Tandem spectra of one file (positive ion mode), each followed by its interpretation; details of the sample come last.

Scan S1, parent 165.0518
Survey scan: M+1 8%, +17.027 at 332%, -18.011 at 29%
51.0231 406 C4H3+
52.0264 514
53.0391 999 C4H5+
54.0415 504
80.0687 99
95.9441 89
119.0494 761 C8H7O+ loss of CH2O2
151.0549 524
-> The ion is C9H9O3+. A better scan would help confirm this. Observed at 2.9 min. Collision energy 20.

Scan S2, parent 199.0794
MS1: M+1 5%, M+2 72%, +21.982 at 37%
42.0328 178 C2H4N+
43.0157 141
43.0287 510
43.0535 117 C3H7+
44.0128 49 CH2NO+
45.0320 169
45.0461 169
53.0112 154 C2HN2+
56.0488 138 C3H6N+
58.0514 323
60.0438 111 C2H6NO+
70.0641 246 C4H8N+
80.0478 227 C5H6N+
83.0980 28
127.1054 28
134.0698 120
145.8412 28
156.0621 999
157.0081 83
157.0639 108
166.8984 28
171.0870 218 C6H11N4O2+ loss of CO
172.0882 234
176.8310 28
180.8096 28
199.0784 89
-> C7H11N4O3+; most likely C7H10N4O3 as [M+H]+. No structure assigned. A better scan would help confirm this. Observed at 2.9 min. Collision energy 20.

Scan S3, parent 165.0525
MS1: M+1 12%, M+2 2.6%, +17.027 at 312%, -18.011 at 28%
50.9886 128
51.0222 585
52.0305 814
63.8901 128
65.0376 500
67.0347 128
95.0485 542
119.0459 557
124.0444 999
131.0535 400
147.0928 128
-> The ion is C9H9O3+. A better scan would help confirm this. Observed at 2.9 min. Collision energy 20.

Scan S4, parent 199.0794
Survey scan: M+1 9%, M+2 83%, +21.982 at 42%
42.0346 164 C2H4N+
43.0177 172 C2H3O+
43.0291 191
43.0442 275
43.0537 191 C3H7+
44.0481 206 C2H6N+
51.0233 233 C4H3+
56.0369 172
57.0448 198 C2H5N2+
58.0512 347
69.0321 130 C4H5O+
70.0640 759 C4H8N+
70.9072 34
74.0946 133
83.0578 187
111.0390 133
113.0334 137 C4H5N2O2+ loss of C3H6N2O
121.0325 172
155.0566 183 C5H7N4O2+ loss of C2H4O
156.0616 999
171.0839 339
176.9797 195
-> C7H11N4O3+; most likely C7H10N4O3 as [M+H]+. No structure assigned. A better scan would help confirm this. Observed at 2.9 min. Collision energy 20.

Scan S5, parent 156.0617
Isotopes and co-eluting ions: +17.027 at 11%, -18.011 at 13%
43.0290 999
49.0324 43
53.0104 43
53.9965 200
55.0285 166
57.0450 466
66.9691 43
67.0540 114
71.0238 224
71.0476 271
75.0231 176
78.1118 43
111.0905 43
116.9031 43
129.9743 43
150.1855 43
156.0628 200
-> No confident formula. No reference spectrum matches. Observed at 2.9 min. Collision energy 20.

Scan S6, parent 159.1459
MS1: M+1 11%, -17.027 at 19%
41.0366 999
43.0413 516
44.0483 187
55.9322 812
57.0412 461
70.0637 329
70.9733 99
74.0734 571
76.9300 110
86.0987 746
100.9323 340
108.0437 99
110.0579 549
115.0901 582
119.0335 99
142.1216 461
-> Fragments with one fitting formula: 70.0637 C4H8N+, 41.0366 C3H5+. Commonly read as 70.0637 (proline immonium), though other structures fit. No confident formula. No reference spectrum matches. Observed at 2.9 min. Collision energy 20.

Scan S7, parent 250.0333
42.0345 406 C2H4N+
43.0173 74 C2H3O+
44.0294 118
53.0378 126 C4H5+
55.0174 200 C3H3O+
56.0484 128 C3H6N+
58.9935 999 C2H3S+
69.9983 116
86.9863 90
100.0173 108
100.0418 95
101.0224 103 C4H5O3+
102.8950 23
107.0868 23
108.1417 23
112.1000 23
134.8355 23
140.0140 265 C6H6NOS+
145.0125 149 C5H5O5+
145.0834 92
147.0276 90 C5H7O5+
157.8428 23
173.2109 23
186.0195 450 C7H8NO3S+ loss of CH2O2 + H2O
197.0076 23
203.0422 77
204.0275 103
247.8417 26
-> Best ion formula, uncertain: C8H12NO6S+. A better scan would help confirm this. Observed at 2.9 min. Collision energy 20.

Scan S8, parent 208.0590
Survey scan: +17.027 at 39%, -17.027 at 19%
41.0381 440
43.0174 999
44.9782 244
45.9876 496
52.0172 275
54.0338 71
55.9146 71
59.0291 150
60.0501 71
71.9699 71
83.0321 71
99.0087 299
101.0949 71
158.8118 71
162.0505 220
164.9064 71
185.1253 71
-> Fragments with one fitting formula: 99.0087 C4H3O3+, 54.0338 C3H4N+, 52.0172 C3H2N+, 43.0174 C2H3O+, 41.0381 C3H5+. No confident formula. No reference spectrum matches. Observed at 2.9 min. Collision energy 20.

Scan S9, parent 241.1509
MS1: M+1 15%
40.0182 21
41.0374 25
42.0332 105 C2H4N+
43.0171 32 C2H3O+
43.0411 21
44.0484 15
53.0385 23
55.0156 18
56.0583 17
58.0643 656 C3H8N+
59.0670 28
70.0643 21
70.0725 17
72.0805 21
73.0634 15
82.0653 18
84.0808 66 C5H10N+
108.0780 14
112.9620 19
128.1043 31
141.1013 15
168.0635 19
196.0943 30 C10H14NO3+ loss of C2H7N
197.1622 18
241.1517 999 precursor
-> Best ion formula, uncertain: C12H21N2O3+. Observed at 2.9 min. Collision energy 20.

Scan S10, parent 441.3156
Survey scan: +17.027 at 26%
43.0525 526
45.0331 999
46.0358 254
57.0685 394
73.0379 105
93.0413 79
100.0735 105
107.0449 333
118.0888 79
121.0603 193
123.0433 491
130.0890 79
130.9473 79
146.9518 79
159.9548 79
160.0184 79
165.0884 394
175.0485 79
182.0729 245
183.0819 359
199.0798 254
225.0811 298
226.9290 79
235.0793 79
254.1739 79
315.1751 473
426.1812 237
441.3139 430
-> Fragments with one fitting formula: 73.0379 C2H5N2O+, 57.0685 C4H9+, 45.0331 C2H5O+, 43.0525 C3H7+. No confident formula. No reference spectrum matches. Observed at 2.9 min. Collision energy 20.

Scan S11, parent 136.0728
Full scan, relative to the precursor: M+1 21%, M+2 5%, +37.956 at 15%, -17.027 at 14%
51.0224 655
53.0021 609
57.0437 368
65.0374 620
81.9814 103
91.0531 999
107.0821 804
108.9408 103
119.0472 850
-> Losses from the precursor: NH3 to 119.0472. Fragments with one fitting formula: 57.0437 C2H5N2+. No confident formula. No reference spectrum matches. Observed at 2.9 min. Collision energy 20.

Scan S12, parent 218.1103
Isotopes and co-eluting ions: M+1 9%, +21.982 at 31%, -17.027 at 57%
41.0378 117 C3H5+
42.0324 158 C2H4N+
43.0173 80 C2H3O+
43.0237 141
43.0575 87
44.0490 226 C2H6N+
46.0649 250 C2H8N+
57.0449 109 C2H5N2+
58.0645 197 C3H8N+
59.0724 182
60.0439 87 C2H6NO+
70.0639 999 C4H8N+
71.0486 158 C4H7O+
71.0598 333 C3H7N2+
71.0666 187
88.0734 129 C4H10NO+
88.0865 195 C3H10N3+
106.0371 83
113.0523 49
113.0705 253 C5H9N2O+
114.0530 338 C5H8NO2+
148.0583 83 C5H10NO4+ loss of C3H6N2
154.1174 117
159.0733 180
170.0793 114
177.0898 90
201.0834 80
202.1367 141
-> [M+H]+ of C8H15N3O4; best candidate, uncertain: Acetylcitrulline, CC(=O)NC(CCCNC(N)=O)C(=O)O. Class: Carboxylic acids and derivatives. Observed at 2.9 min. Collision energy 20.
Possible structures for C8H15N3O4 [M+H]+ (probability): Acetylcitrulline, CC(=O)NC(CCCNC(N)=O)C(=O)O: 0.58; something else: 0.42

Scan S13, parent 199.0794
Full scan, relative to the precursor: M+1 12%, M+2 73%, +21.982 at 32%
43.0165 142 C2H3O+
43.0284 999
44.0483 194 C2H6N+
48.8982 34
52.0182 160 C3H2N+
53.0114 82 C2HN2+
56.0368 160
56.0497 198 C3H6N+
56.9830 138
57.0677 149 C4H9+
58.0511 209
68.0359 179
68.9160 52
69.0487 63
70.0639 917 C4H8N+
83.8649 34
83.9974 34
94.0660 160 C6H8N+
113.0674 127
133.0727 97
136.0900 220
139.0363 194
154.0547 104
156.0621 727
170.0893 119
171.0851 895 C6H11N4O2+ loss of CO
-> Best ion formula, uncertain: C7H11N4O3+. Observed at 2.9 min. Collision energy 20.
Possible structures for C7H10N4O3 [M+H]+ (probability): 6-Amino-5-(N-methylformylamino)-1-methyluracil, CN(C=O)c1c(N)n(C)c(=O)[nH]c1=O: 0.07; 6-Amino-5-formamido-1,3-dimethyluracil, Cn1c(N)c(NC=O)c(=O)n(C)c1=O: 0.03; CN(C=O)c1c(N)[nH]c(=O)n(C)c1=O: 0.03; something else: 0.87

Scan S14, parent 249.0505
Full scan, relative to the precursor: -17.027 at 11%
42.0318 228 C2H4N+
44.0116 347 CH2NO+
54.0332 385 C3H4N+
57.9876 114
58.9937 999 C2H3S+
61.0002 57
87.0086 43 C3H3O3+
88.0376 195 C3H6NO2+
100.0202 395 C4H6NS+
101.0239 238 C4H5O3+
103.0331 276 C3H7N2S+
112.0201 338 C5H6NS+
115.9768 119
118.0300 90
121.0297 181 C4H9O2S+
139.0270 133
140.0124 152
143.0323 252 C6H7O4+
146.8146 43
158.0274 52 C6H8NO2S+ loss of C2H5NO3
162.0190 205
163.0207 171
174.8011 43
178.1271 43
186.0204 290 C7H8NO3S+ loss of CH5NO2
187.0240 252
196.8532 43
203.0473 157 C7H11N2O3S+ loss of CH2O2
-> Best ion formula, uncertain: C8H13N2O5S+. A better scan would help confirm this. Observed at 2.9 min. Collision energy 20.

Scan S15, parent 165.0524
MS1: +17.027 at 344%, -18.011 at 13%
43.0175 999 C2H3O+
44.9792 333
51.0217 799 C4H3+
53.0369 391 C4H5+
55.0182 466 C3H3O+
65.0387 275 C5H5+
77.0385 283 C6H5+ loss of C3H4O3
77.0928 75
82.0650 358
90.0965 75
91.0521 366 C7H7+ loss of C2H2O3
101.9342 75
110.0316 350
116.0211 83
119.0470 500 C8H7O+ loss of CH2O2
123.0435 350 C7H7O2+ loss of C2H2O
160.9741 75
-> The ion is C9H9O3+. A better scan would help confirm this. Observed at 2.9 min. Collision energy 20.

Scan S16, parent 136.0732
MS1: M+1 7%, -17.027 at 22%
50.0136 782
51.0225 578 C4H3+ loss of C4H7NO
51.0447 108
53.0377 999 C4H5+ loss of C4H5NO
53.0631 108
53.9946 349
65.0376 951 C5H5+ loss of C3H5NO
66.0458 409
68.8928 108
75.0214 590
75.9461 108
110.8766 277
-> The ion is C8H10NO+. A better scan would help confirm this. Observed at 2.9 min. Collision energy 20.

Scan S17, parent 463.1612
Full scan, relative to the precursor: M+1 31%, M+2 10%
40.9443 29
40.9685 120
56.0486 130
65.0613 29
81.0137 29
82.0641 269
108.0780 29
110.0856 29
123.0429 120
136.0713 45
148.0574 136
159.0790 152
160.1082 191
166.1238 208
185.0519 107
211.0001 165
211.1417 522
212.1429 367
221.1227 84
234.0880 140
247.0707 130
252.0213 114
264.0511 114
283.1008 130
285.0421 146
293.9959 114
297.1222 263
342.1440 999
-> Losses from the precursor: C6H12O6 to 283.1008. Fragments with one fitting formula: 56.0486 C3H6N+. Candidate ion formulas, none certain: C21H27N4O6S+ (91% of fragment height). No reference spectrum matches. Observed at 2.9 min. Collision energy 20.

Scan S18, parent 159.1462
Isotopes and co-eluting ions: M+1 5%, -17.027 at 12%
41.0380 597 C3H5+
44.0493 781 C2H6N+
52.0271 436
56.9396 368
57.0331 999 C3H5O+
57.0438 471 C2H5N2+
67.9502 103
70.0642 517 C4H8N+ loss of C4H11NO
71.0461 230
71.0597 586 C3H7N2+ loss of C5H12O
74.0704 103
82.9734 103
86.0951 356 C5H12N+ loss of C3H7NO
100.8580 103
102.8726 103
125.9350 321
142.1361 138
153.0964 103
-> C8H19N2O+; most likely C8H18N2O as [M+H]+. No structure assigned. A better scan would help confirm this. Observed at 2.9 min. Collision energy 20.

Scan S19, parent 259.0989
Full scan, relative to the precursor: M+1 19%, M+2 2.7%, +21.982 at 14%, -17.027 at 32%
42.0315 292
42.0418 488
43.0176 326 C2H3O+
44.0494 219 C2H6N+
51.9388 298
55.0170 196 C3H3O+
55.0272 275 C2H3N2+
56.0253 342
57.0323 612 C3H5O+
59.0407 348
70.0637 432 C4H8N+
73.0270 191 C3H5O2+
75.0464 415
105.0263 51
110.0335 999 C4H4N3O+
127.0578 494
128.0412 286
128.0624 314
130.0622 264
139.0345 247 C2H7N2O5+
140.0292 107
142.9758 281
146.0939 348
153.0457 236
171.0478 168
196.0667 208
218.1093 146
241.0839 118
-> [M+H]+ of C9H14N4O5; best candidate, uncertain: Acadesine, NC(=O)c1ncn(C2OC(CO)C(O)C2O)c1N. A better scan would help confirm this. Observed at 2.9 min. Collision energy 20.
Possible structures for C9H14N4O5 [M+H]+ (probability): Acadesine, NC(=O)c1ncn(C2OC(CO)C(O)C2O)c1N: 0.56; NC(=O)c1nn(C2OC(CO)C(O)C2O)cc1N: 0.04; Nc1nc[nH]c1C(=O)NC1OC(CO)C(O)C1O: 0.03; something else: 0.37

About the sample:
Organism or sample type: Homo sapiens
MS platform: Bruker TIMS tof MS
Study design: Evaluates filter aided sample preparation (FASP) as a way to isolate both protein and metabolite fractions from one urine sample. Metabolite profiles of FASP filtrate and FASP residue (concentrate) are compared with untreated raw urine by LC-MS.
Material: urine
Extract: untreated raw urine
Run details: sample source: Urine; chromatography: Reversed phase; Bruker Intensity Solo 1.8 C18-2 (2.1 × 100 mm 1.8 μm 90 Å)
Study: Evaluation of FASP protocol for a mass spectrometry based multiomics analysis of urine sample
